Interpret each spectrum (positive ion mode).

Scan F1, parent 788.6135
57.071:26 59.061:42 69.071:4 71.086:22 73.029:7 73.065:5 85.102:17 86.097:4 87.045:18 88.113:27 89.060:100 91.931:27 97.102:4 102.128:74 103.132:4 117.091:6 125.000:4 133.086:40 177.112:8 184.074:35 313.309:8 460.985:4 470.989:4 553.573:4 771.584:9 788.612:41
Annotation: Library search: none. No formula scored well. By mass alone: 102.128 C6H16N+, 89.060 C4H9O2+, 88.113 C5H14N+, 87.045 C4H7O2+, 85.102 C6H13+, 73.029 C3H5O2+, 71.086 C5H11+, 59.061 C2H7N2+, 57.071 C4H9+. Eluted at 339 s.

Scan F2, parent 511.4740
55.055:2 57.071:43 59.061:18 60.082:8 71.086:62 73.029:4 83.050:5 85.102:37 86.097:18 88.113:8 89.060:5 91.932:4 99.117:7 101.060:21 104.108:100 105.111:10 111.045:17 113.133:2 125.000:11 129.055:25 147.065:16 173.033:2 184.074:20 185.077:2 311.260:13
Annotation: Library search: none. No formula scored well. By mass alone: 104.108 C5H14NO+, 99.117 C7H15+, 88.113 C5H14N+, 86.097 C5H12N+, 85.102 C6H13+, 71.086 C5H11+, 60.082 C3H10N+, 59.061 C2H7N2+, 57.071 C4H9+. Eluted at 340 s.

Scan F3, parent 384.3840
57.071:9(C4H9+) 59.050:5(C3H7O+) 59.061:22 67.055:2 69.071:4(C5H9+) 71.086:7(C5H11+) 72.082:12(C4H10N+) 81.070:5(C6H9+) 83.086:4(C6H11+) 85.102:4(C6H13+) 87.045:3(C4H7O2+) 88.113:3(C5H14N+) 95.086:2 97.102:3(C7H13+) 100.113:78(C6H14N+) 101.116:3 103.076:22(C5H11O2+) 109.102:3(C8H13+) 111.044:2 118.123:15(C6H16NO+) 163.133:2 296.296:3(C19H38NO+ (loss of C5H12O)) 311.295:61(C20H39O2+ (loss of C4H11N)) 311.332:2 312.299:11 338.342:5(C22H44NO+ (loss of C2H6O)) 384.384:100(precursor)
Annotation: Tentatively Diethylaminoethyl stearate, CCCCCCCCCCCCCCCCCC(=O)OCCN(CC)CC or a related isomer (C24H49NO2, [M+H]+). Class: Fatty Acyls. Eluted at 341 s.
Chance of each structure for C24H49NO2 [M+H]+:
- Diethylaminoethyl stearate, CCCCCCCCCCCCCCCCCC(=O)OCCN(CC)CC 0.59
- something else 0.41

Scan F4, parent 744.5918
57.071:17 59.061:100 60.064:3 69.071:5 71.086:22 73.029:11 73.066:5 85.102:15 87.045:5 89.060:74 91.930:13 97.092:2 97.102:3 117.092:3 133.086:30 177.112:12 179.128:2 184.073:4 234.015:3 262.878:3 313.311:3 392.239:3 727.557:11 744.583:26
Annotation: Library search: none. No formula scored well. By mass alone: 89.060 C4H9O2+, 85.102 C6H13+, 73.029 C3H5O2+, 71.086 C5H11+, 59.061 C2H7N2+, 57.071 C4H9+. Eluted at 342 s.

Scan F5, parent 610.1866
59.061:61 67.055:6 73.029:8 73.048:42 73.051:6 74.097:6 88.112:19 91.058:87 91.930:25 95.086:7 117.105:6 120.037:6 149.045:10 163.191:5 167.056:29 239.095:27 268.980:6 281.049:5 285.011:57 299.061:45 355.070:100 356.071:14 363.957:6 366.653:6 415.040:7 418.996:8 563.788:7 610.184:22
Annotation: Likely siloxane background ion. Eluted at 342 s.

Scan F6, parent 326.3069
57.071:5(C4H9+) 59.061:16 70.066:9(C4H8N+) 71.086:6(C5H11+) 81.095:4 83.086:6(C6H11+) 85.066:19(C5H9O+) 88.076:100(C4H10NO+) 91.933:5 95.086:5(C7H11+) 103.076:18(C5H11O2+) 116.869:4 130.934:4 295.275:21 326.305:55(precursor)
Annotation: Likely formula C20H39NO2 ([M+H]+, ion C20H40NO2+). Eluted at 343 s.
Chance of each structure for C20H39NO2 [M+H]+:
- 1-morpholin-4-ylhexadecan-1-one, CCCCCCCCCCCCCCCC(=O)N1CCOCC1 0.44
- something else 0.56

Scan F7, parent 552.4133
59.061:25 88.113:3 91.933:6 103.040:11(C4H7O3+) 124.075:2 283.264:100(C18H35O2+) 284.267:13 552.411:6(precursor)
Annotation: Likely CCCCCCCCCCCCCCCC(=O)OCCOCCOCCOCCOCCOCC(=O)O or a close isomer (C28H54O9, [M+NH4]+). Eluted at 343 s.
Chance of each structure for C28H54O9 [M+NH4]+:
- CCCCCCCCCCCCCCCC(=O)OCCOCCOCCOCCOCCOCC(=O)O 0.72
- something else 0.28

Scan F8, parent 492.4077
59.061:24 60.081:6(C3H10N+) 88.113:11(C5H14N+) 102.128:100(C6H16N+) 103.132:5
Annotation: Best ion formula, uncertain: C30H54NO4+. Eluted at 344 s.

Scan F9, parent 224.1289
58.066:15(C3H8N+ (loss of C9H10O3)) 60.082:11(C3H10N+ (loss of C9H8O3)) 79.055:15(C6H7+ (loss of C6H11NO3)) 84.960:3 88.113:16(C5H14N+ (loss of C7H4O3)) 91.055:9(C7H7+ (loss of C5H11NO3)) 91.927:2 91.933:9 93.071:58(C7H9+ (loss of C5H9NO3)) 94.074:3 101.009:3 102.128:63 105.046:2 119.020:16 119.050:3(C8H7O+ (loss of C4H11NO2)) 121.065:28(C8H9O+ (loss of C4H9NO2)) 140.030:4 141.014:2 142.035:17 149.024:9 150.027:2 160.046:8 161.067:2 165.055:54(C9H9O3+ (loss of C3H9N)) 166.066:3 182.041:3 183.092:11 224.129:100(precursor)
Annotation: Ion formula C12H18NO3+; adduct and structure open. Eluted at 345 s.

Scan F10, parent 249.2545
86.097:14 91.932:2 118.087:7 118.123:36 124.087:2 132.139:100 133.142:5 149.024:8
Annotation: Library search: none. No formula scored well. By mass alone: 132.139 C7H18NO+, 118.123 C6H16NO+. Eluted at 345 s.

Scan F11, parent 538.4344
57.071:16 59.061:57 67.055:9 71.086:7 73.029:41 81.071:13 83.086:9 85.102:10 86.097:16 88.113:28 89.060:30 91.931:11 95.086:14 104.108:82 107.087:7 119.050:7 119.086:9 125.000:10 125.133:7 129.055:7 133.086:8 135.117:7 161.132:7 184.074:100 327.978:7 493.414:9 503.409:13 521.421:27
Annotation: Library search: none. No formula scored well. By mass alone: 125.133 C9H17+, 107.087 C8H11+, 104.108 C5H14NO+, 95.086 C7H11+, 89.060 C4H9O2+, 88.113 C5H14N+, 86.097 C5H12N+, 85.102 C6H13+, 83.086 C6H11+, 81.071 C6H9+, 73.029 C3H5O2+, 71.086 C5H11+, 67.055 C5H7+, 59.061 C2H7N2+, 57.071 C4H9+. Eluted at 346 s.

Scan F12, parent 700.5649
57.071:21(C4H9+) 59.061:41 71.086:30(C5H11+) 73.029:17(C3H5O2+) 73.065:5(C4H9O+) 85.102:20(C6H13+) 87.045:5(C4H7O2+) 89.060:100(C4H9O2+) 91.928:22 91.934:12 93.010:4 97.102:6(C7H13+) 99.043:4 117.092:6(C6H13O2+) 133.087:48(C6H13O3+) 177.112:17(C8H17O4+) 214.212:4 313.310:6(C20H41O2+) 357.340:4(C22H45O3+) 357.900:5 371.229:4(C16H35O9+) 459.868:4 534.129:4 683.525:17 684.538:5
Annotation: Tentatively CCCCCCCCCCCCCCCCOCCOCCOCCOCCOCCOCCOCCOCCOCCOCCO or a related isomer (C36H74O11, [M+NH4]+). Class: Organooxygen compounds. Eluted at 347 s.
Chance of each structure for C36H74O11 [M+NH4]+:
- CCCCCCCCCCCCCCCCOCCOCCOCCOCCOCCOCCOCCOCCOCCOCCO 0.53
- something else 0.47

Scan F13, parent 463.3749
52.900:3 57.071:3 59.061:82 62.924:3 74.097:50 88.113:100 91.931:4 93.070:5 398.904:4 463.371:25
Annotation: Ion formula C27H52NaO4+; adduct and structure open. This ion alone may not settle the call. Some main peaks are unassigned, so the spectrum may be mixed. Eluted at 348 s.

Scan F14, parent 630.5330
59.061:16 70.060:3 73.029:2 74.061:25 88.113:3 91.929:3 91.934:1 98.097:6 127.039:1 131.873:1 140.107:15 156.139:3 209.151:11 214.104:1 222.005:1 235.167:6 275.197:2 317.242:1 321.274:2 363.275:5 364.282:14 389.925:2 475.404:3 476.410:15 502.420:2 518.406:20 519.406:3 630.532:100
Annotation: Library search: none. No formula scored well. By mass alone: 98.097 C6H12N+, 88.113 C5H14N+, 74.061 C3H8NO+, 73.029 C3H5O2+, 59.061 C2H7N2+. Eluted at 349 s.

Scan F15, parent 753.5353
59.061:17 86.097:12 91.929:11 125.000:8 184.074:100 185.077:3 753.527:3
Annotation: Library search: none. No formula scored well. By mass alone: 86.097 C5H12N+, 59.061 C2H7N2+. Eluted at 350 s.

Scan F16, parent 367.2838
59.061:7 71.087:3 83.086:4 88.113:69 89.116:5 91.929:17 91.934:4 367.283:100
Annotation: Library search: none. No formula scored well. By mass alone: 88.113 C5H14N+, 83.086 C6H11+, 59.061 C2H7N2+. Eluted at 352 s.

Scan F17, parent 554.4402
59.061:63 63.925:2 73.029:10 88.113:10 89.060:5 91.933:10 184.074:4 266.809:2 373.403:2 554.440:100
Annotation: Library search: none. No formula scored well. By mass alone: 89.060 C4H9O2+, 88.113 C5H14N+, 73.029 C3H5O2+, 59.061 C2H7N2+. Eluted at 352 s.

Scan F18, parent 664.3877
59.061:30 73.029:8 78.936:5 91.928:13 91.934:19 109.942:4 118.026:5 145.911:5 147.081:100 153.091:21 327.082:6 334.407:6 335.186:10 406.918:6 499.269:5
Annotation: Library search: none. No formula scored well. By mass alone: 73.029 C3H5O2+, 59.061 C2H7N2+. Eluted at 353 s.

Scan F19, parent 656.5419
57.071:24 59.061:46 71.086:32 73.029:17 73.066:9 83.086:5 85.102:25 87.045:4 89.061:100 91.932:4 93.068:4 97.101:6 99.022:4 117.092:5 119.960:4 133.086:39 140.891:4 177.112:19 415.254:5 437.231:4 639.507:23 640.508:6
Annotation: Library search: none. No formula scored well. By mass alone: 97.101 C7H13+, 89.061 C4H9O2+, 85.102 C6H13+, 73.029 C3H5O2+, 71.086 C5H11+, 59.061 C2H7N2+, 57.071 C4H9+. Eluted at 353 s.

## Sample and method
Sample origin: Homo sapiens
Mass spectrometer: Q-Exactive
Preparation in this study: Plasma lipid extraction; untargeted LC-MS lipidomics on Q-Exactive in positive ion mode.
Method: positive mode LC-MS, Q-Exactive
Material: plasma
Clinical group: normal control
Title: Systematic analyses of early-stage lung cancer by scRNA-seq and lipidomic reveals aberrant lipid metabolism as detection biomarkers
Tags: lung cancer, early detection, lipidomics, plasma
